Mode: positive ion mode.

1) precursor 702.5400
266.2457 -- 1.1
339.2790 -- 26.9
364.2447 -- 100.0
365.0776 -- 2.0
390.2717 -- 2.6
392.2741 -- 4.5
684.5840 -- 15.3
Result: Ranked ion formulas (unconfirmed): C39H77NO7P+, score 0.66. Top candidate: [M+H]+ of C39H76NO7P. Retention time: 51.4 min.

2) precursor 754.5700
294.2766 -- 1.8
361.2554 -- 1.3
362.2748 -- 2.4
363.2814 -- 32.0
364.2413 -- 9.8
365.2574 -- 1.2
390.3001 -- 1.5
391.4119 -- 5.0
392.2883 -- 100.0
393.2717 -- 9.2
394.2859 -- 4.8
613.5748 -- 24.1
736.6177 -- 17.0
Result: Composition C43H81NO7P+; not identified further. Retention time: 50.8 min.

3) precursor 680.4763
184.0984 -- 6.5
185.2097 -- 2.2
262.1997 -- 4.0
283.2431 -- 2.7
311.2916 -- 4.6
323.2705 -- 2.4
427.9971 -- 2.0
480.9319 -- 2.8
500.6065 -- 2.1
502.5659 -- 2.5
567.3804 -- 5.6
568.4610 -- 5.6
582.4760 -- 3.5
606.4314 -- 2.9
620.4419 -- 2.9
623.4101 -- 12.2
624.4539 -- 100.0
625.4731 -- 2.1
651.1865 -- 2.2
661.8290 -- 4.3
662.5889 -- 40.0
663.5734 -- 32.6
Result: Best ion formula, uncertain: C42H67NO4P+. Another ion of the same compound would help confirm this. Retention time: 51.2 min.

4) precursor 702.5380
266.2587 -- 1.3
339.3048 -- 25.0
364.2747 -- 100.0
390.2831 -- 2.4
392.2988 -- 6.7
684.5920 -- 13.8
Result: Best ion formula, uncertain: C39H77NO7P+. Likely class: Glycerophospholipids. This scan alone may not settle the call. Estimated probability 0.70. Retention time: 49.9 min.

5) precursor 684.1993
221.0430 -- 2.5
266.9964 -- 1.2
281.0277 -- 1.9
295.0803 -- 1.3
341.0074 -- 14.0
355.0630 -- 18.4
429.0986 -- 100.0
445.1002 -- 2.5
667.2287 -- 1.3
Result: Likely siloxane background ion. This scan alone may not settle the call. Estimated probability 0.93. Retention time: 51.5 min.

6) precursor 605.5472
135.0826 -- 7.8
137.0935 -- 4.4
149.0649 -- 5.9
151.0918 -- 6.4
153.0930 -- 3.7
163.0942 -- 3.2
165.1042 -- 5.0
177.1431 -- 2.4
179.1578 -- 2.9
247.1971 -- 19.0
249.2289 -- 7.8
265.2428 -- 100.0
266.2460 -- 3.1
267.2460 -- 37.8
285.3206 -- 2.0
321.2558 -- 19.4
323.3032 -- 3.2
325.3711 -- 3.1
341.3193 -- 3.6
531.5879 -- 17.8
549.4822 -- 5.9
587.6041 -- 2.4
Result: Composition C39H73O4+; not identified further. This scan alone may not settle the call. Retention time: 51.3 min.

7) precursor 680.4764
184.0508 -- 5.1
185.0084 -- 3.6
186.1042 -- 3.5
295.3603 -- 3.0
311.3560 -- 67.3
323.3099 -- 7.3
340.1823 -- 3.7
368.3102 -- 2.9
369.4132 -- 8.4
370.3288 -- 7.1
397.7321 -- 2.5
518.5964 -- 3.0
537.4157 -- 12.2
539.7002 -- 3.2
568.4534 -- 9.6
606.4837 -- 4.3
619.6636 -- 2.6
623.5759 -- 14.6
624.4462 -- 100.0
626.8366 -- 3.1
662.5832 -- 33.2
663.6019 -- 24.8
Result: Best ion formula, uncertain: C42H67NO4P+. Another ion of the same compound would help confirm this. Some main peaks are unassigned, so the spectrum may be mixed. Retention time: 50.2 min.

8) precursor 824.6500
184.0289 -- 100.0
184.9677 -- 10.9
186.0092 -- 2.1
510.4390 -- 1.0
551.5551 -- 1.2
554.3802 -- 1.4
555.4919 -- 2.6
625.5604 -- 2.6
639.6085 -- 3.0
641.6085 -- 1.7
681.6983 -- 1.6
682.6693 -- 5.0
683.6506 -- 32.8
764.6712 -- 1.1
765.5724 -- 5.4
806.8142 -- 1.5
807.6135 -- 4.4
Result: Best ion formula, uncertain: C48H91NO7P+. This scan alone may not settle the call. Retention time: 51.6 min.

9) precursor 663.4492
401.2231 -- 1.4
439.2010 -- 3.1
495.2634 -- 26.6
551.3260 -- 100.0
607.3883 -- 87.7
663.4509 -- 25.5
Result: Tentatively Tris(2,4-di-tert-butylphenyl)phosphate, CC(C)(C)c1ccc(OP(=O)(Oc2ccc(C(C)(C)C)cc2C(C)(C)C)Oc2ccc(C(C)(C)C)cc2C(C)(C)C)c(C(C)(C)C)c1 (C42H63O4P, [M+H]+). Likely class: Organic phosphoric acids and derivatives. Estimated probability 0.50. Retention time: 49.9 min.
Fragment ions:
m/z 663.4509 precursor
m/z 607.3883 C38H56O4P+ (loss of C4H8)
m/z 551.3260 C34H48O4P+ (loss of C8H16)
m/z 495.2634 C30H40O4P+ (loss of C12H24)
Possible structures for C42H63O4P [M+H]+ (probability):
50% Tris(2,4-di-tert-butylphenyl)phosphate, CC(C)(C)c1ccc(OP(=O)(Oc2ccc(C(C)(C)C)cc2C(C)(C)C)Oc2ccc(C(C)(C)C)cc2C(C)(C)C)c(C(C)(C)C)c1
50% not listed

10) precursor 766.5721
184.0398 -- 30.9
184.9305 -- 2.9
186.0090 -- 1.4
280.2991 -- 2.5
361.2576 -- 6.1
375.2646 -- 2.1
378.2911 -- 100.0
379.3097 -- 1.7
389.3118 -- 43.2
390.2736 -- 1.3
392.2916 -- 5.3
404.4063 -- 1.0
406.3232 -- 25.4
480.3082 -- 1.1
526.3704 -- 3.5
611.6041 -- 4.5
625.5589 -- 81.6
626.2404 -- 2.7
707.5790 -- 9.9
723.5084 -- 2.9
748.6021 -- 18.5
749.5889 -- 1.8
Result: Best ion formula, uncertain: C44H81NO7P+. This scan alone may not settle the call. Retention time: 50.0 min.

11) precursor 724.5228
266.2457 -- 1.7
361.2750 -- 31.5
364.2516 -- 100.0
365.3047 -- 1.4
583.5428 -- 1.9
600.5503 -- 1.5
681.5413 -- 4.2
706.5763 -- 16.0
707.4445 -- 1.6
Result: Best ion formula, uncertain: C41H75NO7P+. Estimated probability 0.83. Retention time: 51.0 min.
Fragment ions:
m/z 361.2750 C26H35N+•

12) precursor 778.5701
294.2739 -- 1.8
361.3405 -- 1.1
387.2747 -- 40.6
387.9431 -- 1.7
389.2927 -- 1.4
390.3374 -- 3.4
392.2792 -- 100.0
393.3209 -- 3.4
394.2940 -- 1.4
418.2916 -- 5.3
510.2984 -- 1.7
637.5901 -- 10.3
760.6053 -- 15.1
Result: Best ion formula, uncertain: C45H81NO7P+. Likely class: Glycerophospholipids. Estimated probability 0.83. Retention time: 50.4 min.
Fragment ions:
m/z 637.5901 C44H77O2+ (loss of CH4NO5P)
m/z 392.2792 C23H38NO4+
m/z 387.2747 C24H37NO3+•

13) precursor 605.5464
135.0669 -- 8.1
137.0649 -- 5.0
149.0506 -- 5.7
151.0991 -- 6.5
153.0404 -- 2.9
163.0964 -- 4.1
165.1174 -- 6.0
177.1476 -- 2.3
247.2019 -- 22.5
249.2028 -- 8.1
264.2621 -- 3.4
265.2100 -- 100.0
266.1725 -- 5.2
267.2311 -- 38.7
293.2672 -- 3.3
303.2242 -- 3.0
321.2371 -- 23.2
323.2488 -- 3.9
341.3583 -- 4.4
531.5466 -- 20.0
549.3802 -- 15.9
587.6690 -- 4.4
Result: Best ion formula, uncertain: C39H73O4+. This scan alone may not settle the call. Retention time: 50.3 min.

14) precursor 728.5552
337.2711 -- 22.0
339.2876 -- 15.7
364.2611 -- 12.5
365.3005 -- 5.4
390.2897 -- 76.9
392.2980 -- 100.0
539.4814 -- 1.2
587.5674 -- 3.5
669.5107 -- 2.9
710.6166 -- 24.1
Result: Composition C41H79NO7P+; not identified further. Likely class: Glycerophospholipids. Estimated probability 0.99. Retention time: 51.0 min.
Fragment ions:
m/z 364.2611 C25H34NO+
m/z 339.2876 C21H39O3+
m/z 337.2711 C21H37O3+

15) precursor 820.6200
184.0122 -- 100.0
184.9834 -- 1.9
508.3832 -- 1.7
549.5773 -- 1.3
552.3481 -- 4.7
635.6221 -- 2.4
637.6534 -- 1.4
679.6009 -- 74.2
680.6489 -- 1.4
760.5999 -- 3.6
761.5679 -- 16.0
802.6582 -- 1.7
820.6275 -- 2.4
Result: Best ion formula, uncertain: C48H87NO7P+. Retention time: 50.7 min.
Fragment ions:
m/z 820.6275 precursor
m/z 761.5679 C45H80NO6P+•
m/z 679.6009 C46H79O3+ (loss of C2H8NO4P)

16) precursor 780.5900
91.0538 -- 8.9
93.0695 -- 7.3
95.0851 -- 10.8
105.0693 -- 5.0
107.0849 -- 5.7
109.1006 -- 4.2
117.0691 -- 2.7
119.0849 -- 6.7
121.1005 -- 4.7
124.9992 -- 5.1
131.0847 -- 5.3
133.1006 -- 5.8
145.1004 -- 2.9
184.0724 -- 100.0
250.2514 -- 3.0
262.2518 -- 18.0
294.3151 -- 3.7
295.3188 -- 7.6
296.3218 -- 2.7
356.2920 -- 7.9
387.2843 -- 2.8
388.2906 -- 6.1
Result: C45H83NO7P+; most likely C45H82NO7P as [M+H]+. No structure assigned. Likely class: Glycerophospholipids. Estimated probability 0.85. Retention time: 50.2 min.
Fragment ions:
m/z 356.2920 C24H38NO+
m/z 262.2518 C18H32N+
m/z 184.0724 C5H15NO4P+
m/z 133.1006 C10H13+
m/z 131.0847 C10H11+
m/z 124.9992 C2H6O4P+
m/z 121.1005 C9H13+
m/z 119.0849 C9H11+
m/z 109.1006 C8H13+
m/z 107.0849 C8H11+
m/z 105.0693 C8H9+
m/z 95.0851 C7H11+
m/z 93.0695 C7H9+
m/z 91.0538 C7H7+

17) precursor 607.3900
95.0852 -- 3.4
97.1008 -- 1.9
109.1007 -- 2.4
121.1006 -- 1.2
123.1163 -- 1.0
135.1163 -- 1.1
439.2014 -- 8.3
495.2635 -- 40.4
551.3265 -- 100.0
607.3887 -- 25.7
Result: C38H56O4P+; most likely C38H55O4P as [M+H]+. No structure assigned. Estimated probability 0.72. Retention time: 50.3 min.
Fragment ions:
m/z 607.3887 precursor
m/z 551.3265 C34H48O4P+ (loss of C4H8)
m/z 495.2635 C30H40O4P+ (loss of C8H16)
m/z 439.2014 C26H32O4P+ (loss of C12H24)
Possible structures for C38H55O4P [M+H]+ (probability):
12% CC(C)(C)c1ccc(OP(=O)(Oc2ccc(C(C)(C)C)cc2C(C)(C)C)Oc2ccc(C(C)(C)C)cc2C(C)(C)C)cc1 (in silico)
4% (2-tert-butylphenyl) bis(2,4-ditert-butylphenyl) phosphate, CC(C)(C)c1ccc(OP(=O)(Oc2ccccc2C(C)(C)C)Oc2ccc(C(C)(C)C)cc2C(C)(C)C)c(C(C)(C)C)c1
3% CC(C)(C)CC(C)(C)c1ccc(OP(=O)(Oc2ccc(C(C)(C)C)cc2)Oc2ccc(C(C)(C)CC(C)(C)C)cc2)cc1 (in silico)
81% not listed

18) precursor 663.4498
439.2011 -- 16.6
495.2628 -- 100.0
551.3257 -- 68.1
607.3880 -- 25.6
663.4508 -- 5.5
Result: [M+H]+ of C42H63O4P; probably Tris(2,4-di-tert-butylphenyl)phosphate, CC(C)(C)c1ccc(OP(=O)(Oc2ccc(C(C)(C)C)cc2C(C)(C)C)Oc2ccc(C(C)(C)C)cc2C(C)(C)C)c(C(C)(C)C)c1 or a near isomer. Likely class: Organic phosphoric acids and derivatives. Estimated probability 0.75. Retention time: 50.9 min.
Fragment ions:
m/z 663.4508 precursor
m/z 607.3880 C38H56O4P+ (loss of C4H8)
m/z 551.3257 C34H48O4P+ (loss of C8H16)
m/z 495.2628 C30H40O4P+ (loss of C12H24)
m/z 439.2011 C26H32O4P+
Possible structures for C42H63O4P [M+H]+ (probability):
40% Tris(2,4-di-tert-butylphenyl)phosphate, CC(C)(C)c1ccc(OP(=O)(Oc2ccc(C(C)(C)C)cc2C(C)(C)C)Oc2ccc(C(C)(C)C)cc2C(C)(C)C)c(C(C)(C)C)c1
4% tris(3,5-ditert-butylphenyl) phosphate, CC(C)(C)c1cc(OP(=O)(Oc2cc(C(C)(C)C)cc(C(C)(C)C)c2)Oc2cc(C(C)(C)C)cc(C(C)(C)C)c2)cc(C(C)(C)C)c1
56% not listed

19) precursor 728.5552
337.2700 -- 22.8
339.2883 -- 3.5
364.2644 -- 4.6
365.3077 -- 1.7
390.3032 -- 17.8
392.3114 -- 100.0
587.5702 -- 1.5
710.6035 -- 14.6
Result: Composition C41H79NO7P+; not identified further. Retention time: 50.0 min.

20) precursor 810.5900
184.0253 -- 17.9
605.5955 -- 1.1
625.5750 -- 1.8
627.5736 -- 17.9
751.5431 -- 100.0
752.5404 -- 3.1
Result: Best ion formula, uncertain: C46H83NO8P+. What was isolated is the M+2 isotope of that ion. Retention time: 49.7 min.

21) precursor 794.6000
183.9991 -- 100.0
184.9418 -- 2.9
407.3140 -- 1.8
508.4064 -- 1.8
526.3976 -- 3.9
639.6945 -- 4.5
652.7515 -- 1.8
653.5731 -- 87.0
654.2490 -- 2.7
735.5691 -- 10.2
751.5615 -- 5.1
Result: Best ion formula, uncertain: C46H85NO7P+. Retention time: 50.6 min.
Fragment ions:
m/z 751.5615 C44H80O7P+ (loss of C2H5N)
m/z 653.5731 C43H75NO3+•
m/z 183.9991 C3H7NO6P+

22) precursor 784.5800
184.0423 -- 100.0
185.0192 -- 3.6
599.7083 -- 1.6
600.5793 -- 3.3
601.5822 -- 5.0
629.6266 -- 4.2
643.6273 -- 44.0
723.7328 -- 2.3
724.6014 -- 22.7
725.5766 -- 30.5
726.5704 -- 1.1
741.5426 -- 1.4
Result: Best ion formula, uncertain: C44H83NO8P+. This scan alone may not settle the call. Estimated probability 0.70. Retention time: 51.3 min.

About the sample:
Sample origin: Homo sapiens
Mass spectrometer: LTQ Orbitrap Velos
Preparation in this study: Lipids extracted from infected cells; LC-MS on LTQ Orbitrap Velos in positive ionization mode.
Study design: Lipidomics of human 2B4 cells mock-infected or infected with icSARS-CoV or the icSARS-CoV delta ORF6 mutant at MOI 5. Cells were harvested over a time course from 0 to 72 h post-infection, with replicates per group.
Dose: MOI 5
Strain: 2B4
Treatment: icSARS-CoV infection
Time: 24 h post-infection
Material: cells
Method: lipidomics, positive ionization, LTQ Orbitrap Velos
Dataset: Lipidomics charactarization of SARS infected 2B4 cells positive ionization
Tags: proteomics
